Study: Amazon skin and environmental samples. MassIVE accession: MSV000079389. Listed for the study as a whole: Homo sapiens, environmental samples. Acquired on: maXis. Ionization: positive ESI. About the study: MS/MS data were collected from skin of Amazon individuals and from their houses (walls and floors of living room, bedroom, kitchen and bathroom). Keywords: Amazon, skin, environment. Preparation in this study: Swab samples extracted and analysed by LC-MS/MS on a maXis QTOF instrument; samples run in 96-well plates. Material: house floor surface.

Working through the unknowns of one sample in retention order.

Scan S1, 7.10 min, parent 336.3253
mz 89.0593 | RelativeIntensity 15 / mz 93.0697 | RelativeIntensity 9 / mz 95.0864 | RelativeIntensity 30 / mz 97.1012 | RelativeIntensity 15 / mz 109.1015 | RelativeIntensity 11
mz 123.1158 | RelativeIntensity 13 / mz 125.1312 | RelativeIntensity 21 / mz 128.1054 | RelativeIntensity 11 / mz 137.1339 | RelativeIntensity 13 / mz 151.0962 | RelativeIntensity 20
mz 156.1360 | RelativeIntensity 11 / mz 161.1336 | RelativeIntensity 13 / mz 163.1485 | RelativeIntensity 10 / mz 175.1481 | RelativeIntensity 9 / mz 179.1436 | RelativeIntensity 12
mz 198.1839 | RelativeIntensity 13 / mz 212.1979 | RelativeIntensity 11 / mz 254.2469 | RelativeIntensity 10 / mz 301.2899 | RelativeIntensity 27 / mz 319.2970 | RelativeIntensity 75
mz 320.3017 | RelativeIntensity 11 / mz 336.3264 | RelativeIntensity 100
Tentative composition C22H42NO+. This scan alone may not settle the call.

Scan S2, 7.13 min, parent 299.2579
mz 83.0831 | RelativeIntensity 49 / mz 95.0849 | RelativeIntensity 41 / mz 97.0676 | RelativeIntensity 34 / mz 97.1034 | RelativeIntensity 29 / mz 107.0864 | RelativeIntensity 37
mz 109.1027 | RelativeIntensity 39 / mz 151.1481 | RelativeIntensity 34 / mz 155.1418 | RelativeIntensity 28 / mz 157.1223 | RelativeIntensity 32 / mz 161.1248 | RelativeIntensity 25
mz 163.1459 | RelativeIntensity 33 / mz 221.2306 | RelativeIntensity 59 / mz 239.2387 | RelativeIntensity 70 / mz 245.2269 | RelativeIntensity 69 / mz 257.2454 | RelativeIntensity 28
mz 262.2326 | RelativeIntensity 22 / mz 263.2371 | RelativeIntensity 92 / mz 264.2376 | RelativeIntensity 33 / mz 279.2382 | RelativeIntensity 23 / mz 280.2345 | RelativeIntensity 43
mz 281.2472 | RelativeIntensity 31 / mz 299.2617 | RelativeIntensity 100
Mass differences fit H2O to 281.2472, 2 H2O to 263.2371, 3 H2O to 245.2269. By mass alone: 151.1481 C11H19+, 95.0849 C7H11+. No formula scored well. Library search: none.

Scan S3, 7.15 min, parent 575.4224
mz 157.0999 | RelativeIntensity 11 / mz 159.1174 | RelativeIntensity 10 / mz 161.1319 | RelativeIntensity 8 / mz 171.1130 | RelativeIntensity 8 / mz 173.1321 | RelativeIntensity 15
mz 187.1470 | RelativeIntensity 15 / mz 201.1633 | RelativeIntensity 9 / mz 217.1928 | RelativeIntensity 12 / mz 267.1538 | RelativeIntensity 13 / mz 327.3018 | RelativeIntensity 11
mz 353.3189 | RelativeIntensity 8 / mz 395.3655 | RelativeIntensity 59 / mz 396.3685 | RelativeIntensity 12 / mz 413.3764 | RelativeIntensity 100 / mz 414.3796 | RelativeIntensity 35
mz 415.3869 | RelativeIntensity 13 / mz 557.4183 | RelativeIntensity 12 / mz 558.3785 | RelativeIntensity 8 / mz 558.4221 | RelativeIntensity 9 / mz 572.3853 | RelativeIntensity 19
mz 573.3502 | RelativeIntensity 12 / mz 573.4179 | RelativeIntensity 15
By mass alone: 173.1321 C13H17+, 161.1319 C12H17+, 159.1174 C12H15+. No formula scored well. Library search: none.

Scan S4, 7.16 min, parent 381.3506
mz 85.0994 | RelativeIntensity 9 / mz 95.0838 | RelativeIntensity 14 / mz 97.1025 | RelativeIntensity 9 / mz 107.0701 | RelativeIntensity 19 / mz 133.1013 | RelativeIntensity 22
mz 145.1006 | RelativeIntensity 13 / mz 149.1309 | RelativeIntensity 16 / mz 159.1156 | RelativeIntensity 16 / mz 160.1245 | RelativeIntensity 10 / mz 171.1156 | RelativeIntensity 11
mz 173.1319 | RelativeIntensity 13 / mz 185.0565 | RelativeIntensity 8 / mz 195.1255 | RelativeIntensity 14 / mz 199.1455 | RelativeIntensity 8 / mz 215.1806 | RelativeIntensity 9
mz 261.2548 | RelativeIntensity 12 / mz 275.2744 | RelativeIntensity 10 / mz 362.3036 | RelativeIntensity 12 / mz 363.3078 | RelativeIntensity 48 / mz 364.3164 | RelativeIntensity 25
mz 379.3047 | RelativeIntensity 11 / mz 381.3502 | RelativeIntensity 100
Tentative composition C28H45+. This scan alone may not settle the call.

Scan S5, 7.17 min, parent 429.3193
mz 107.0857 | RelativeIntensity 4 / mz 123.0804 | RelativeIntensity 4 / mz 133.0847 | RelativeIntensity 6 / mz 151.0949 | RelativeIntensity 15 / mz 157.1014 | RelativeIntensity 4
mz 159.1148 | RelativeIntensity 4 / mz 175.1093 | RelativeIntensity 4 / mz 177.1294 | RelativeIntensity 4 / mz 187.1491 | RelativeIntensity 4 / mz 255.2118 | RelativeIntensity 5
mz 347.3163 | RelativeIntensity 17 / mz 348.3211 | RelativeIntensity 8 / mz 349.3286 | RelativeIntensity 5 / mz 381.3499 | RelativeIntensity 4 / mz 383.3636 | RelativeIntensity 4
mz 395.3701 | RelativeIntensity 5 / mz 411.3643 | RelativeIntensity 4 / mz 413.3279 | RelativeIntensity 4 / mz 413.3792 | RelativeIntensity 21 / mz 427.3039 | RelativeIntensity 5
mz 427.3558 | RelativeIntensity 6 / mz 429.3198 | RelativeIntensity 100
By mass alone: 157.1014 C12H13+, 107.0857 C8H11+. No formula scored well. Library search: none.

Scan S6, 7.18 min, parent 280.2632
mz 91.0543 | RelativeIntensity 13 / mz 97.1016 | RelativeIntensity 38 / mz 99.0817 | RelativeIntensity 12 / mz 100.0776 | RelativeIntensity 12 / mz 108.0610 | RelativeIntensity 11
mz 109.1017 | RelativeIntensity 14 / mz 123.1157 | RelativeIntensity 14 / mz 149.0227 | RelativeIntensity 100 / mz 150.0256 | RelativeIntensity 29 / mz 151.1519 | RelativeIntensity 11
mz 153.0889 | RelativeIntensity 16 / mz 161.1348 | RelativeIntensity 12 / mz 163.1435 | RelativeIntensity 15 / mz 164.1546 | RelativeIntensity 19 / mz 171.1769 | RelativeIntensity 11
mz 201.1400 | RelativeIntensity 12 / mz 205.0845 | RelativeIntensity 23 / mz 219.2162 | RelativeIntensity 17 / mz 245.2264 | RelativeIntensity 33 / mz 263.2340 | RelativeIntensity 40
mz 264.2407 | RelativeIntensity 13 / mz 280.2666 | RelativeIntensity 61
Mass differences fit H2O + NH3 to 245.2264. By mass alone: 109.1017 C8H13+, 97.1016 C7H13+. No formula scored well. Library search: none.

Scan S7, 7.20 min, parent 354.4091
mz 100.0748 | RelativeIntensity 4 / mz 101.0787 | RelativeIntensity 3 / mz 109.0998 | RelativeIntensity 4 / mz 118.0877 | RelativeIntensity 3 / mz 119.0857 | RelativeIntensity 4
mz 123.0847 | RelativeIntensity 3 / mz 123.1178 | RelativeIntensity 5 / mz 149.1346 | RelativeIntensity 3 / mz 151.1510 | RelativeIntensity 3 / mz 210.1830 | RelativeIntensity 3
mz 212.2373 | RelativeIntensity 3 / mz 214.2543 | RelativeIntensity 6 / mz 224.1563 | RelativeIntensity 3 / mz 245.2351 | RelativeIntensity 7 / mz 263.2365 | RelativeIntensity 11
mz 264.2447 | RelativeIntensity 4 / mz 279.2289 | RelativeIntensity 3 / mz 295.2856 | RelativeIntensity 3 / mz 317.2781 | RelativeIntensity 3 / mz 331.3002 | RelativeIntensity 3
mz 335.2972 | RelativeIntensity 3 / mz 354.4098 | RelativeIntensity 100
Tentative composition C24H52N+.

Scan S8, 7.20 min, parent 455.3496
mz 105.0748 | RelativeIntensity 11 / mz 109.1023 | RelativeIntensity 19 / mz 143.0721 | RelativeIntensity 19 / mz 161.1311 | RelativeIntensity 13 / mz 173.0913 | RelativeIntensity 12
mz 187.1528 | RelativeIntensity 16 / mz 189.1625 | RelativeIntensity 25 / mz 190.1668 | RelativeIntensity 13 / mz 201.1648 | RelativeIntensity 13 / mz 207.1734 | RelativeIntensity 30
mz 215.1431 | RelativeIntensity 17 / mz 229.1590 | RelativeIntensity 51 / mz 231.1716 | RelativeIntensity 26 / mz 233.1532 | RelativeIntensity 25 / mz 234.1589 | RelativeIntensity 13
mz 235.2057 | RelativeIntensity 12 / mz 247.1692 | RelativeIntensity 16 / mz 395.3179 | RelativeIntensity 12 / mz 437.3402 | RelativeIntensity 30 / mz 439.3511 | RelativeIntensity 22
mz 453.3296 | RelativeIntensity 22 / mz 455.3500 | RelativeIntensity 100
The ion is C30H47O3+. This scan alone may not settle the call.

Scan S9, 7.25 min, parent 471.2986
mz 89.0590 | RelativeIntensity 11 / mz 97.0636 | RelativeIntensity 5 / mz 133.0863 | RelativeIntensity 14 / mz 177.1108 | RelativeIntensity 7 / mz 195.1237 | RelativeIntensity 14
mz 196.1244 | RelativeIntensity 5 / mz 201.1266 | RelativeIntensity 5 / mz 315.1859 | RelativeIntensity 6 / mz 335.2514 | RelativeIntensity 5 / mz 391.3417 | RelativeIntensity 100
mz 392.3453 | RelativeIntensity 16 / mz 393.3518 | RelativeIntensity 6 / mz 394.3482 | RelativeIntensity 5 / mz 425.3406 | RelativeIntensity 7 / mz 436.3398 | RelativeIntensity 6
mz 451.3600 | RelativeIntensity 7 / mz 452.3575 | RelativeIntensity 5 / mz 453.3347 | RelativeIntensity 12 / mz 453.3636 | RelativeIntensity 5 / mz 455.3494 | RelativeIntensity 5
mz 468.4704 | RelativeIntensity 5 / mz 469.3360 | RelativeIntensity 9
[M+H]+ of C22H46O8S; a weak lead is CCCCCCCCCCCCCCOCCOCCOCCOCCOS(=O)(=O)O or something close to it. Class: Organic sulfuric acids and derivatives. This scan alone may not settle the call. Confidence 0.58.
Chance of each structure for C22H46O8S [M+H]+: CCCCCCCCCCCCCCOCCOCCOCCOCCOS(=O)(=O)O: 0.58 | none of these: 0.42
Fragment ions: 391.3417: C22H47O5+ loss of SO3 | 201.1266: C14H17O+ | 195.1237: C8H19O5+ | 133.0863: C6H13O3+ | 89.0590: C4H9O2+

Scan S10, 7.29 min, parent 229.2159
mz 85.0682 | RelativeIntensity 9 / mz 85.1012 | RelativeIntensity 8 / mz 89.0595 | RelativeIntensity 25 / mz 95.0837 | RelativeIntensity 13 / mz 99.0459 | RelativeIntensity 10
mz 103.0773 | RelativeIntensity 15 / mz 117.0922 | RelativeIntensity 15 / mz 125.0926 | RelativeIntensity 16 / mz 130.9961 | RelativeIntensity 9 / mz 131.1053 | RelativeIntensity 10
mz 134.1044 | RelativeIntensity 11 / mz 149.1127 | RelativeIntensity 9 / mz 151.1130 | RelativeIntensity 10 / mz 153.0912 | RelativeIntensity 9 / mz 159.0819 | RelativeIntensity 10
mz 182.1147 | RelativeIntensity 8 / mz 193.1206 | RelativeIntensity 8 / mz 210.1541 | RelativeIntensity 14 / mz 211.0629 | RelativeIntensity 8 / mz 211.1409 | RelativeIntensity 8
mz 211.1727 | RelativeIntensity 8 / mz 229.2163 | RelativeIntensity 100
Tentative composition C14H29O2+.

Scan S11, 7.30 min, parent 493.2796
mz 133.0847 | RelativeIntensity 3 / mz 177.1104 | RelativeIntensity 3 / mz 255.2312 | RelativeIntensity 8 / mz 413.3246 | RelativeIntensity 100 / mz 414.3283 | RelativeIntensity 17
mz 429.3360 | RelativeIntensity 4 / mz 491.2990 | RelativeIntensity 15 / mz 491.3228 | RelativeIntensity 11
Likely formula C22H46O8S ([M+Na]+, ion C22H46NaO8S+). Another ion of the same compound would help confirm this. Confidence 0.73.
Fragment ions: 413.3246: C22H46NaO5+ loss of SO3 | 255.2312: C16H31O2+

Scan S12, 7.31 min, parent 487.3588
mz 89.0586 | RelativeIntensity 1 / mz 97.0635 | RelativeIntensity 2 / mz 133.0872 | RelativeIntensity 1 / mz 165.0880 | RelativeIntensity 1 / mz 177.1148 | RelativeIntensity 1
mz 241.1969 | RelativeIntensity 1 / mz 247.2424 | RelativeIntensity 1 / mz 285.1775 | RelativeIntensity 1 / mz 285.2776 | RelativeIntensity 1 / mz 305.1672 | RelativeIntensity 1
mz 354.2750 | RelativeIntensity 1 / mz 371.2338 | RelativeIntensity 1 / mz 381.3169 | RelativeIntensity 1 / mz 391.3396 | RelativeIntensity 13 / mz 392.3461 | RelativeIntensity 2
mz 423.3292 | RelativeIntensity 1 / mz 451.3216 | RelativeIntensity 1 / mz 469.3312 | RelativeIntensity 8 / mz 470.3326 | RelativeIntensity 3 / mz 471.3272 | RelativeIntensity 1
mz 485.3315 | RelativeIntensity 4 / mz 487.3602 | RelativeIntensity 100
Tentative composition C25H52NaO7+. Another ion of the same compound would help confirm this.

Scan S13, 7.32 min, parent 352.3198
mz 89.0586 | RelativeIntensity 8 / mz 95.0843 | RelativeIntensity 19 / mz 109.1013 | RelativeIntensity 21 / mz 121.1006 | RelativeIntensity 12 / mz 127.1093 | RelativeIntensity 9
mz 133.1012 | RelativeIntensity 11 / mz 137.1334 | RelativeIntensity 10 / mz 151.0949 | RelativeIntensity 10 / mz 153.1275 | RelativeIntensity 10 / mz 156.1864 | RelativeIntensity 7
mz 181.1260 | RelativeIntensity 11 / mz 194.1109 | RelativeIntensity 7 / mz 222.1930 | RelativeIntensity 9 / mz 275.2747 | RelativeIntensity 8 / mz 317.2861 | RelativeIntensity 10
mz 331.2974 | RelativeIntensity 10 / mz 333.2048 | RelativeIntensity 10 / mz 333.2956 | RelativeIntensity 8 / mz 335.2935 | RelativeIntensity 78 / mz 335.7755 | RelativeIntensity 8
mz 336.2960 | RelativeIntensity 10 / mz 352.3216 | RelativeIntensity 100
Tentative composition C22H42NO2+. Confidence 0.66.
Fragment ions: 352.3216: precursor | 335.2935: C22H39O2+ loss of NH3 | 275.2747: C20H35+ loss of C2H7NO2 | 153.1275: C10H17O+ | 137.1334: C10H17+ | 133.1012: C10H13+ | 121.1006: C9H13+ | 109.1013: C8H13+

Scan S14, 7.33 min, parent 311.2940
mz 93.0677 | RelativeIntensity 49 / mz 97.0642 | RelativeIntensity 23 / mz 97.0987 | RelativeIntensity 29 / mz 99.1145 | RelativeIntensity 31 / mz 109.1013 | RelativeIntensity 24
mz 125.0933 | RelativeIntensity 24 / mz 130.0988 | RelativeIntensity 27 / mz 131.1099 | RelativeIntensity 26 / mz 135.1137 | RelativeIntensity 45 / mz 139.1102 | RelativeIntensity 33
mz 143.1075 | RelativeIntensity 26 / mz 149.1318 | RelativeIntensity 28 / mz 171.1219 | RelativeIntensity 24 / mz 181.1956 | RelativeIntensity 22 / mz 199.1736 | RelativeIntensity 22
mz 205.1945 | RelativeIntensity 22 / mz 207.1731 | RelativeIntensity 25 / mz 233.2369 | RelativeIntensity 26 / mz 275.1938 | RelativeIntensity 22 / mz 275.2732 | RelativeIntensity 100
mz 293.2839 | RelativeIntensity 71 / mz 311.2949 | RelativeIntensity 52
The ion is C20H39O2+. Some main peaks are unassigned, so the spectrum may be mixed.

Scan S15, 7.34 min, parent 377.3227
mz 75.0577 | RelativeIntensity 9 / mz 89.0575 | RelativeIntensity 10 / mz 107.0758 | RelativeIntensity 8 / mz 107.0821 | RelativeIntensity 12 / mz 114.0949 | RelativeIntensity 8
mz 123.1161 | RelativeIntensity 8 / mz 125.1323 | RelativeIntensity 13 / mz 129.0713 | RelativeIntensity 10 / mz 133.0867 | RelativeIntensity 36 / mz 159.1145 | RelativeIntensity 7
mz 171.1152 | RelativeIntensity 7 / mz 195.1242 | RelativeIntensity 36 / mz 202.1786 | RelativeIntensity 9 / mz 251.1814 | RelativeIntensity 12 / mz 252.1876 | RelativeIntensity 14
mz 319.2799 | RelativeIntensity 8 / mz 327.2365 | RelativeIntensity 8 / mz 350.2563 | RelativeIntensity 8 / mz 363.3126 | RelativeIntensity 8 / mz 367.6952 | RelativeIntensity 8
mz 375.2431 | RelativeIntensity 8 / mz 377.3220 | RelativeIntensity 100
Tentative composition C28H41+. This scan alone may not settle the call.

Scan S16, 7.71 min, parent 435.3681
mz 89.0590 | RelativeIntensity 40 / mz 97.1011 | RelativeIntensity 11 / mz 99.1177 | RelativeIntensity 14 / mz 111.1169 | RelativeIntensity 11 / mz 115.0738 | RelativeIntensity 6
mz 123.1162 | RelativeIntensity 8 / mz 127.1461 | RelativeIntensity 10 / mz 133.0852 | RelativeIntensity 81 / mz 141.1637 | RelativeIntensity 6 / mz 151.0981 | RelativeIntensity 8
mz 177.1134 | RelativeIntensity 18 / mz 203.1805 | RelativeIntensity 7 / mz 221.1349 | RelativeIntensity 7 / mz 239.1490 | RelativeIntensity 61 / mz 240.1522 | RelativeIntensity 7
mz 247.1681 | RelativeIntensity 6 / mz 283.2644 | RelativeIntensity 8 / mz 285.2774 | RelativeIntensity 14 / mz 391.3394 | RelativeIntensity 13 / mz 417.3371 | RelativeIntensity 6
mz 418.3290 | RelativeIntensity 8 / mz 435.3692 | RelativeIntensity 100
[M+H]+ of C24H50O6; a weak lead is CCCCCCCCCCCCCCOCCOCCOCCOCCOCCO or something close to it. Class: Organooxygen compounds. Confidence 0.51.
Chance of each structure for C24H50O6 [M+H]+: CCCCCCCCCCCCCCOCCOCCOCCOCCOCCO: 0.46 | none of these: 0.54
Fragment ions: 435.3692: precursor | 391.3394: C22H47O5+ loss of C2H4O | 285.2774: C18H37O2+ | 239.1490: C10H23O6+ | 203.1805: C15H23+ | 141.1637: C10H21+ | 123.1162: C9H15+ | 111.1169: C8H15+ | 99.1177: C7H15+ | 97.1011: C7H13+

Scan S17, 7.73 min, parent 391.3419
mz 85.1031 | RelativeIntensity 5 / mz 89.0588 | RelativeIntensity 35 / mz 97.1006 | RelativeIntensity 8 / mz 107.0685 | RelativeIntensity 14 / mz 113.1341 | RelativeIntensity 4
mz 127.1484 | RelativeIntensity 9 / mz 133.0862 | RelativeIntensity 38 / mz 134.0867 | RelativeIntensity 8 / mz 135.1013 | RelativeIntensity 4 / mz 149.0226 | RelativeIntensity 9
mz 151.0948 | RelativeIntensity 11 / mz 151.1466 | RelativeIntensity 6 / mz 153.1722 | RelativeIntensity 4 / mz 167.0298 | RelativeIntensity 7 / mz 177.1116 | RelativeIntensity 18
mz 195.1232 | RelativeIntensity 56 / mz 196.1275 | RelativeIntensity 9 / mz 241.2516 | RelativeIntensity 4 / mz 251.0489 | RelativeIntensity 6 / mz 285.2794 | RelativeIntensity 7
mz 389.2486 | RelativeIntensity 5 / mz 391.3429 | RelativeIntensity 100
[M+H]+ of C22H46O5; a weak lead is 2-[2-[2-(2-tetradecoxyethoxy)ethoxy]ethoxy]ethanol, CCCCCCCCCCCCCCOCCOCCOCCOCCO or something close to it. Class: Organooxygen compounds. Confidence 0.51.
Chance of each structure for C22H46O5 [M+H]+: 2-[2-[2-(2-tetradecoxyethoxy)ethoxy]ethoxy]ethanol, CCCCCCCCCCCCCCOCCOCCOCCOCCO: 0.45 | none of these: 0.55
Fragment ions: 391.3429: precursor | 285.2794: C18H37O2+ | 241.2516: C16H33O+ | 195.1232: C8H19O5+ | 135.1013: C6H15O3+ | 127.1484: C9H19+ | 97.1006: C7H13+

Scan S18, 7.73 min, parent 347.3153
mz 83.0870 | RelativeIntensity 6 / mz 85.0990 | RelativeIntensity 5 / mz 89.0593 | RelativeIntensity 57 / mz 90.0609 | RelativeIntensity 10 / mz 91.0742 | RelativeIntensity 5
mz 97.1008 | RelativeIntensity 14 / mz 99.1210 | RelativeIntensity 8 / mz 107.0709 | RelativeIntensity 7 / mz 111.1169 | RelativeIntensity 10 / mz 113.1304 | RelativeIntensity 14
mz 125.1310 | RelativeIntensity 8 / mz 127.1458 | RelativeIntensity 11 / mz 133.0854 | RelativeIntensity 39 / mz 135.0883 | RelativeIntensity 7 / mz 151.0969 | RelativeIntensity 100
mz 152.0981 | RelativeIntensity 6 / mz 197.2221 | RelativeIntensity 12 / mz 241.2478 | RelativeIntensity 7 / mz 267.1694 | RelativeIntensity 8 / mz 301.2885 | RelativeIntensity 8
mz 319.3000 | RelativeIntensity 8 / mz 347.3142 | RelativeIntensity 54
Likely formula C20H42O4 ([M+H]+, ion C20H43O4+). This scan alone may not settle the call. Confidence 0.88.
Chance of each structure for C20H42O4 [M+H]+: 2-[2-(2-tetradecoxyethoxy)ethoxy]ethanol, CCCCCCCCCCCCCCOCCOCCOCCO: 0.31 | 1-[2-[2-(2-hexoxyethoxy)ethoxy]ethoxy]octane, CCCCCCCCOCCOCCOCCOCCCCCC: 0.04 | 1-[2-[2-(2-heptoxyethoxy)ethoxy]ethoxy]heptane, CCCCCCCOCCOCCOCCOCCCCCCC: 0.03 | 2-[2-(2-tetradecan-7-yloxyethoxy)ethoxy]ethanol, CCCCCCCC(CCCCCC)OCCOCCOCCO: 0.03 | none of these: 0.59
Fragment ions: 347.3142: precursor | 151.0969: C6H15O4+ | 111.1169: C8H15+ | 107.0709: C4H11O3+ | 97.1008: C7H13+

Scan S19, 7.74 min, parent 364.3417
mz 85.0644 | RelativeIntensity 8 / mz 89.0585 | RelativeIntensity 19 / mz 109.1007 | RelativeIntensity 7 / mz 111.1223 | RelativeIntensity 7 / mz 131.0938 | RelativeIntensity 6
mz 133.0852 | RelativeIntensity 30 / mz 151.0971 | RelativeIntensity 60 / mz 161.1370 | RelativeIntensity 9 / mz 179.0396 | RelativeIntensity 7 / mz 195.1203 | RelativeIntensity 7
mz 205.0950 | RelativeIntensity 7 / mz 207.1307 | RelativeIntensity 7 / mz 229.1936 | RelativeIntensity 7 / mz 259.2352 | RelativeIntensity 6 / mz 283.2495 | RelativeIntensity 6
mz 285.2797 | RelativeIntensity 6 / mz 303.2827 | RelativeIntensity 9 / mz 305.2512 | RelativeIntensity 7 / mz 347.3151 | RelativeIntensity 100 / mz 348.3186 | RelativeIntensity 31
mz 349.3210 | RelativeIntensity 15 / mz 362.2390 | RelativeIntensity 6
Tentative composition C20H46NO4+. Another ion of the same compound would help confirm this. Confidence 0.65.
Fragment ions: 347.3151: C20H43O4+ loss of NH3 | 285.2797: C18H37O2+ loss of C2H9NO2 | 151.0971: C6H15O4+ | 109.1007: C8H13+ | 85.0644: C5H9O+

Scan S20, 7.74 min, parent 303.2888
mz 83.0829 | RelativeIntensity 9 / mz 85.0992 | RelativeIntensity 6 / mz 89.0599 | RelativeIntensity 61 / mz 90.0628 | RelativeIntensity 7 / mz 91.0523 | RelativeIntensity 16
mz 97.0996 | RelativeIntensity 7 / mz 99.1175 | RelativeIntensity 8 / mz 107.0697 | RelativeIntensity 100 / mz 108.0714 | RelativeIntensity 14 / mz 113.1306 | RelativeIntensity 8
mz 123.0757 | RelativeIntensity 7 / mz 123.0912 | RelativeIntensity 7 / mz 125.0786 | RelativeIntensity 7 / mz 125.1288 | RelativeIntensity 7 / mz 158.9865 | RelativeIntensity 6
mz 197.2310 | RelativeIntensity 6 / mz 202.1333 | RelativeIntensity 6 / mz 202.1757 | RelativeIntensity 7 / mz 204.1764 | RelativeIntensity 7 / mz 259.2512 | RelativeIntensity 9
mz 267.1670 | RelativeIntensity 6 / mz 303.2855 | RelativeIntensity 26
Tentative composition C18H39O3+. Confidence 0.78.
Chance of each structure for C18H38O3 [M+H]+: 2-(2-tetradecoxyethoxy)ethanol, CCCCCCCCCCCCCCOCCOCCO: 0.10 | 2-(2-tetradecan-7-yloxyethoxy)ethanol, CCCCCCCC(CCCCCC)OCCOCCO: 0.04 | 2-methoxy-3-tetradecoxypropan-1-ol, CCCCCCCCCCCCCCOCC(CO)OC: 0.04 | none of these: 0.82
Fragment ions: 107.0697: C4H11O3+ | 99.1175: C7H15+

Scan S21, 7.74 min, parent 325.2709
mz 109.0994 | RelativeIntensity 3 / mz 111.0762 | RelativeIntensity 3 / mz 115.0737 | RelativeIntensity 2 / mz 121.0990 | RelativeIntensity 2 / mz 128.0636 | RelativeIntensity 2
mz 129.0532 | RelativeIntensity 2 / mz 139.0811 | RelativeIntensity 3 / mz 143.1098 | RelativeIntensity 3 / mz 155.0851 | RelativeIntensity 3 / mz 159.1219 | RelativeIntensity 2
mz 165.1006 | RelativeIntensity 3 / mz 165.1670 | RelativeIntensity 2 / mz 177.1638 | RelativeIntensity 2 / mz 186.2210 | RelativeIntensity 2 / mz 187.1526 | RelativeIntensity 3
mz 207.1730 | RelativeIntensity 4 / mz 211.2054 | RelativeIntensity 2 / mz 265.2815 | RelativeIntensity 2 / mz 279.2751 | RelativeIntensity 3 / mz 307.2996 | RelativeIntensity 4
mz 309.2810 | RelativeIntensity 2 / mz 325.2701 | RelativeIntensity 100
The ion is C18H38NaO3+. Another ion of the same compound would help confirm this.

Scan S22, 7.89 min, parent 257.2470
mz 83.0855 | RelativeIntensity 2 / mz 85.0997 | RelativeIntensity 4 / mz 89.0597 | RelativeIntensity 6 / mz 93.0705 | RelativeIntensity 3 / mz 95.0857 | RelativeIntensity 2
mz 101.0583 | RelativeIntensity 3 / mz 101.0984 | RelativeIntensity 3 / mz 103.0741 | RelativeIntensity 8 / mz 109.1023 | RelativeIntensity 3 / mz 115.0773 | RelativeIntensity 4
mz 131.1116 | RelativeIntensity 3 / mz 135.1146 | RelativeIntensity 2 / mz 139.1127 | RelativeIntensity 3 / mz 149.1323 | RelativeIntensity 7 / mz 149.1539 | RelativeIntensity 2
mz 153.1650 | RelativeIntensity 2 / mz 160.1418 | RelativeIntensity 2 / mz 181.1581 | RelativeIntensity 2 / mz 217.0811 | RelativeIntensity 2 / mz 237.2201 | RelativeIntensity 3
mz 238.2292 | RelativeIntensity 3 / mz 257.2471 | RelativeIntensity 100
The ion is C16H33O2+. This scan alone may not settle the call.
